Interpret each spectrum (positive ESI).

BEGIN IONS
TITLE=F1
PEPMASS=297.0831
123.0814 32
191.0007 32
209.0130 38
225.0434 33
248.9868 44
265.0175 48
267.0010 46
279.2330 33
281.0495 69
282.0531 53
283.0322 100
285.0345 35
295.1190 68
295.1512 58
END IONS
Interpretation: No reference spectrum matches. No formula scored well. It comes off at 9.1 min.

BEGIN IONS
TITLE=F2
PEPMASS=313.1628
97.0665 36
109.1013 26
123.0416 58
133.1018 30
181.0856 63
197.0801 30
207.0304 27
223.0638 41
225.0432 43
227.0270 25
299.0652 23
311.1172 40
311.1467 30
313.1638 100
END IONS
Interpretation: Ion formula probably C14H26NaO6+. The call may need more than this one scan. Much of the strong signal is not assigned to this ion. It comes off at 9.3 min.

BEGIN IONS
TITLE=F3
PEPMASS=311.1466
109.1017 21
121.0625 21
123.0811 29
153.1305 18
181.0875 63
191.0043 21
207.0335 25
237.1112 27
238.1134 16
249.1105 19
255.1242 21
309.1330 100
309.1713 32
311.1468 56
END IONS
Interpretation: Ion formula probably C14H24NaO6+. This scan alone may not settle the call. It comes off at 9.1 min.

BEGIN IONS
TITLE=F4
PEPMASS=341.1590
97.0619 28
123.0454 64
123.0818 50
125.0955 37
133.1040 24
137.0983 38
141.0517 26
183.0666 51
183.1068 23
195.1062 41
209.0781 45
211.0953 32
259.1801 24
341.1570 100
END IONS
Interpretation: Ion formula probably C15H26NaO7+. The call may need more than this one scan. It comes off at 9.3 min.

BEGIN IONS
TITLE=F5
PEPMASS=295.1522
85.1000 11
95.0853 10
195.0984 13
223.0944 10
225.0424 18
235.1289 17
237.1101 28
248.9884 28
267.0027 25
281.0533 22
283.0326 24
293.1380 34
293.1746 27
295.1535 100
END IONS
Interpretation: Ion formula probably C14H24NaO5+. It comes off at 9.0 min.

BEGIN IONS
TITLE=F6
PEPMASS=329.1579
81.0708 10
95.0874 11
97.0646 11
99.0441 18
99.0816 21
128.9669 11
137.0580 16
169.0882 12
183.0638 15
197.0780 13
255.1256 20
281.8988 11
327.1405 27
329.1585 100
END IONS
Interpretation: Ion formula probably C14H26NaO7+. This ion alone may not settle the call. It comes off at 9.3 min.

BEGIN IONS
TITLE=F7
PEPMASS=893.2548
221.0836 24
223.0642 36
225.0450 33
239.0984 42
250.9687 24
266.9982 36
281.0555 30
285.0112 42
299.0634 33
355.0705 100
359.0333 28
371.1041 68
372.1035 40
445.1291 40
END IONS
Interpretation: Likely siloxane background ion. This scan alone may not settle the call. (p = 0.93). It comes off at 9.3 min.

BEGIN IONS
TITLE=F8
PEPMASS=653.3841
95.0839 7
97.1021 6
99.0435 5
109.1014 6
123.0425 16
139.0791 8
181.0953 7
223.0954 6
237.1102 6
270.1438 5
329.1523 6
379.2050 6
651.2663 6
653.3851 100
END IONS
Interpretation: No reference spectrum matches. No formula scored well. By mass alone: 109.1014 C8H13+, 97.1021 C7H13+. It comes off at 9.3 min.

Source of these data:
Species: Paraeggerthella hongkongensis
Mass spectrometer: maXis
Preparation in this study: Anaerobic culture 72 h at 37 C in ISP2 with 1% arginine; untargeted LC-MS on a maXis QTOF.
Run details: medium: ISP2 with 1% arginine; method: maXis; strain: RC22A; setting: anaerobic, 37 C; time: 72 h
Project: UCSF E lenta cultures of 30 isolates
